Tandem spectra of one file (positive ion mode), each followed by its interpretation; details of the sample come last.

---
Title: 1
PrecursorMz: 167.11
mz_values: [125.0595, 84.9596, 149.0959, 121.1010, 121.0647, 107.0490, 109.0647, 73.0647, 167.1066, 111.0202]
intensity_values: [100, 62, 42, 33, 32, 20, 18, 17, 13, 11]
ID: No confident formula. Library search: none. It comes off at 7.4 min.

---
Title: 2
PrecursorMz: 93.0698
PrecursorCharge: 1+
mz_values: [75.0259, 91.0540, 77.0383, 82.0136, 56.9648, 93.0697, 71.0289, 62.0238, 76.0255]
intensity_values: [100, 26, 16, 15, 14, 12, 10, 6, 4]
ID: By mass alone: 91.0540 C7H7+, 77.0383 C6H5+. Often a marker: 91.0540 (benzyl or tropylium); isomers are possible. No confident formula. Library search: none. It comes off at 6.2 min.

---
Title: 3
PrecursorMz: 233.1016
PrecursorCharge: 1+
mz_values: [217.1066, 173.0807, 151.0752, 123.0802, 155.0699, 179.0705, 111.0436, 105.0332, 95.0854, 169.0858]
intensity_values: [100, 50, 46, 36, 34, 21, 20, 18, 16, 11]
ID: By mass alone: 95.0854 C7H11+. No confident formula. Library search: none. It comes off at 7.5 min.

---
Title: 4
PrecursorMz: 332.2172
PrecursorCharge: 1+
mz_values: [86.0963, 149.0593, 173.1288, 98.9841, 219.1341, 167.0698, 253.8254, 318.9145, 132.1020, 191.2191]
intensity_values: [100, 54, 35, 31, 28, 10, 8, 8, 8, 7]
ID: By mass alone: 86.0963 C5H12N+. Often a marker: 86.0963 (leucine or isoleucine immonium); isomers are possible. No confident formula. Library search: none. It comes off at 6.3 min.

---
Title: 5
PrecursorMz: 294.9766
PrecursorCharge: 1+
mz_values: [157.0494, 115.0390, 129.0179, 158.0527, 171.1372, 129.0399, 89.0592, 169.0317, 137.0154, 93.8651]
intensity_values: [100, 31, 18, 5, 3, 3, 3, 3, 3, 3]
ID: No confident formula. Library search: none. It comes off at 7.2 min.

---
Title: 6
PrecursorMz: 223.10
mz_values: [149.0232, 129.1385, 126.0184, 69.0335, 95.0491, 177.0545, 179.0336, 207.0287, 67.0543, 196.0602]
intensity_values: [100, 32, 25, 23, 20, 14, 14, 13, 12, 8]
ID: By mass alone: 67.0543 C5H7+. No confident formula. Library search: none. It comes off at 7.1 min.

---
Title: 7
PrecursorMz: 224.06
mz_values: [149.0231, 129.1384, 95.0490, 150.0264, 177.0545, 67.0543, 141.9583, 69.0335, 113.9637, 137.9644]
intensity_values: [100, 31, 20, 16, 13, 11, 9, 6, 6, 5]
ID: By mass alone: 67.0543 C5H7+. No confident formula. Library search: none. It comes off at 6.7 min.

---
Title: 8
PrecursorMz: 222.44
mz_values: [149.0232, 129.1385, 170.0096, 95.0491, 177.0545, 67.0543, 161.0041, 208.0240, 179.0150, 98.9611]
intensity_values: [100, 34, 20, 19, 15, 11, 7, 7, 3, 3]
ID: No confident formula. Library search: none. It comes off at 7.3 min.

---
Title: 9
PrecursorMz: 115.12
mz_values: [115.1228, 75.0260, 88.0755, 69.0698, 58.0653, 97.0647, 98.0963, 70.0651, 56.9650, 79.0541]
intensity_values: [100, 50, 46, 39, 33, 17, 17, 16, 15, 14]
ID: The ion at 58.0653 would be the monomer if this is a proton-bound dimer. No confident formula. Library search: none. It comes off at 6.5 min.

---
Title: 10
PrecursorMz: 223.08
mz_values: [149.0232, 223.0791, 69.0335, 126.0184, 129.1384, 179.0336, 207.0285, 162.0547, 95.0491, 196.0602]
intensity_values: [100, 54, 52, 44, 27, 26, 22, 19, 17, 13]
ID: By mass alone: 126.0184 C5H4NO3+. No confident formula. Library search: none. It comes off at 7.6 min.

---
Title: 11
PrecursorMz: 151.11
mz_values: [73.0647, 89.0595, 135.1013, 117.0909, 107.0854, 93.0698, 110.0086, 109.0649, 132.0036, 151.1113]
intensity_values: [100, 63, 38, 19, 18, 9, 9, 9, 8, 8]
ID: By mass alone: 107.0854 C8H11+, 93.0698 C7H9+. No confident formula. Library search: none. It comes off at 6.6 min.

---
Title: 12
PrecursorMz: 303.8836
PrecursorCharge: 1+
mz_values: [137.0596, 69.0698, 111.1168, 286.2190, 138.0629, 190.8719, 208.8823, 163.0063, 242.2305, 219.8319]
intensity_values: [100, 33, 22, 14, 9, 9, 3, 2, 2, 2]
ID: By mass alone: 69.0698 C5H9+. No confident formula. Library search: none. It comes off at 6.3 min.

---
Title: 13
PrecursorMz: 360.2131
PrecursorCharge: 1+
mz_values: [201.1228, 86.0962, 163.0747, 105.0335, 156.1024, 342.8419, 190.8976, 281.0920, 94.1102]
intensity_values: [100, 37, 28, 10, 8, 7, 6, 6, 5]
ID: By mass alone: 156.1024 C8H14NO2+, 86.0962 C5H12N+. Often a marker: 86.0962 (leucine or isoleucine immonium); isomers are possible. No confident formula. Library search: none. It comes off at 6.9 min.

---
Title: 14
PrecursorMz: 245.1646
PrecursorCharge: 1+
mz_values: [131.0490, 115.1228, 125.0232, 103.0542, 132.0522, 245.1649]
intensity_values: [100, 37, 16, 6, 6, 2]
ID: By mass alone: 103.0542 C8H7+. No confident formula. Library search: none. It comes off at 6.0 min.

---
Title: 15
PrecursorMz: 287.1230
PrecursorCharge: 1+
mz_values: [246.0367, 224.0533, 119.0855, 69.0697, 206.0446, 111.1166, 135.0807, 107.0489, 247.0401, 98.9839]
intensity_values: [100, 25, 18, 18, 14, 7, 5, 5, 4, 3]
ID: By mass alone: 119.0855 C9H11+, 111.1166 C8H15+, 69.0697 C5H9+. No confident formula. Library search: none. It comes off at 7.3 min.

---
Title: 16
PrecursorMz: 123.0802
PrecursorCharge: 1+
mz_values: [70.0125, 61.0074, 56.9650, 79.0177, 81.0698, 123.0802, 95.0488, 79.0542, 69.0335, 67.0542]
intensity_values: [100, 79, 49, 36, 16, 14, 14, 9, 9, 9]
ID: By mass alone: 81.0698 C6H9+, 79.0542 C6H7+, 79.0177 C5H3O+, 67.0542 C5H7+. No confident formula. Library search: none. It comes off at 7.5 min.

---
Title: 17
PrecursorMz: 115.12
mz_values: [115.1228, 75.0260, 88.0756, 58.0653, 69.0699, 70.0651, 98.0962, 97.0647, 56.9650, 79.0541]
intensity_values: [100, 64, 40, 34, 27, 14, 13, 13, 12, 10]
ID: The ion at 58.0653 would be the monomer if this is a proton-bound dimer. No confident formula. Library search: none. It comes off at 7.1 min.

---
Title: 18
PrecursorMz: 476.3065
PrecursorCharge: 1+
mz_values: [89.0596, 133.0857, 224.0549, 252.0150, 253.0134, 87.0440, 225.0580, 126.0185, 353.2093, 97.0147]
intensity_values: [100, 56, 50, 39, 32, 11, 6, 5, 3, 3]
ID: By mass alone: 89.0596 C4H9O2+, 87.0440 C4H7O2+. Often a marker: 89.0596 (polyethylene glycol unit); isomers are possible. No confident formula. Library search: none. It comes off at 7.4 min.

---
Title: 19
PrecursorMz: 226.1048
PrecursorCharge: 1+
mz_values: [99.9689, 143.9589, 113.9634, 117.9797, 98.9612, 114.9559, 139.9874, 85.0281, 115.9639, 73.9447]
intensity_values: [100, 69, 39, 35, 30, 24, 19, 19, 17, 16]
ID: By mass alone: 85.0281 C4H5O2+. No confident formula. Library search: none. It comes off at 6.0 min.

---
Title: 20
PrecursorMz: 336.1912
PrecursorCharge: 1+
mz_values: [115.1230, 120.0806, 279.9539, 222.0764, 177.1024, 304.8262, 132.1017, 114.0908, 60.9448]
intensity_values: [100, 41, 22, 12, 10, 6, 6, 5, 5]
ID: By mass alone: 120.0806 C8H10N+, 115.1230 C6H15N2+. Often a marker: 120.0806 (phenylalanine immonium); isomers are possible. No confident formula. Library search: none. It comes off at 7.6 min.

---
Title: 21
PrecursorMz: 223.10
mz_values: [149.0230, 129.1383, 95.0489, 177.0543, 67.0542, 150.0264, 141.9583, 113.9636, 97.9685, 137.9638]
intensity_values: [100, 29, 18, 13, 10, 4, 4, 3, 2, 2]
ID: By mass alone: 67.0542 C5H7+. No confident formula. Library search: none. It comes off at 6.7 min.

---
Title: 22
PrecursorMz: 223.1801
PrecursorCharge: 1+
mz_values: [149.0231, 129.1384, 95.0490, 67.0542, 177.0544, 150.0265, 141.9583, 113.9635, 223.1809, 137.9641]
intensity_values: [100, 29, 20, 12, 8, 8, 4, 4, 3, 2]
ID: By mass alone: 129.1384 C7H17N2+, 67.0542 C5H7+. No confident formula. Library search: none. It comes off at 6.4 min.

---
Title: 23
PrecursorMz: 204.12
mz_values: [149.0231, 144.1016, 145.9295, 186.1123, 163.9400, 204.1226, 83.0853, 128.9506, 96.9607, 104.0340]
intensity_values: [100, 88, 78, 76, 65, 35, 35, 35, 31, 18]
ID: No confident formula. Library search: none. It comes off at 6.2 min.

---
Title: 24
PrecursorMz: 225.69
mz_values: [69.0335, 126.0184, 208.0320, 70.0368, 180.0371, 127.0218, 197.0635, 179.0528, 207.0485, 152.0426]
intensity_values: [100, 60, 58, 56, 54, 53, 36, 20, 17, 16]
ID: No confident formula. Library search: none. It comes off at 7.3 min.

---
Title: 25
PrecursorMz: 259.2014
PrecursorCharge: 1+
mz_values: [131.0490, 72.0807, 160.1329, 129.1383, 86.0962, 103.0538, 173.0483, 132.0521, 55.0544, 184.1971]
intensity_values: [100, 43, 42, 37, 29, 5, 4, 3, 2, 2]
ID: By mass alone: 129.1383 C7H17N2+, 86.0962 C5H12N+, 72.0807 C4H10N+. Often a marker: 86.0962 (leucine or isoleucine immonium); isomers are possible. No confident formula. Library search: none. It comes off at 7.0 min.

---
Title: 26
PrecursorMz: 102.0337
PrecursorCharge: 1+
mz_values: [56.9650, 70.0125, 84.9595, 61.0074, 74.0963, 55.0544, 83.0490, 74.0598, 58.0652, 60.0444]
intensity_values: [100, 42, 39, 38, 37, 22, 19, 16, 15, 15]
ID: No confident formula. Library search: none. It comes off at 6.7 min.

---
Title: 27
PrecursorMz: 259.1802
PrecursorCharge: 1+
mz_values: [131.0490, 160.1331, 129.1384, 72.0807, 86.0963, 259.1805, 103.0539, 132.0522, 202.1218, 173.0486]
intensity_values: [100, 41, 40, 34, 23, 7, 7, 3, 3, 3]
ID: By mass alone: 103.0539 C8H7+, 86.0963 C5H12N+, 72.0807 C4H10N+. Often a marker: 86.0963 (leucine or isoleucine immonium); isomers are possible. No confident formula. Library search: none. It comes off at 7.0 min.

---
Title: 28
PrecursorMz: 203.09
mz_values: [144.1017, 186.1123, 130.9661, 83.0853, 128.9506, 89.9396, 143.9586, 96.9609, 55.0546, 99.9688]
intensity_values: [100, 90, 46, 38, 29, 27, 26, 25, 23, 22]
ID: Reads as inorganic or metal-containing ion. This scan alone may not settle the call. Estimated probability 0.69. It comes off at 6.1 min.

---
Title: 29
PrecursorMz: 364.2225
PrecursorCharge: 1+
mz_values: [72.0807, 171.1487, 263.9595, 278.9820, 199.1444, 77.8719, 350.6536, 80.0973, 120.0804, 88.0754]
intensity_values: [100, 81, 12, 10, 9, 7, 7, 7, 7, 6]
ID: By mass alone: 120.0804 C8H10N+, 88.0754 C4H10NO+, 72.0807 C4H10N+. No confident formula. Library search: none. It comes off at 6.8 min.

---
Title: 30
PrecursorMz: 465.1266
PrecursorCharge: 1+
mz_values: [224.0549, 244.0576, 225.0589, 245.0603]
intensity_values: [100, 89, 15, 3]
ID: No confident formula. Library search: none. It comes off at 7.6 min.

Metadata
Organisms in the study include: Bacteria, Fungi
Acquired on: Q Exactive Plus
Material: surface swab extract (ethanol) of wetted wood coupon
Method: reverse phase LC-MS/MS, Q Exactive Plus
Extract: ethanol swab extract
Title: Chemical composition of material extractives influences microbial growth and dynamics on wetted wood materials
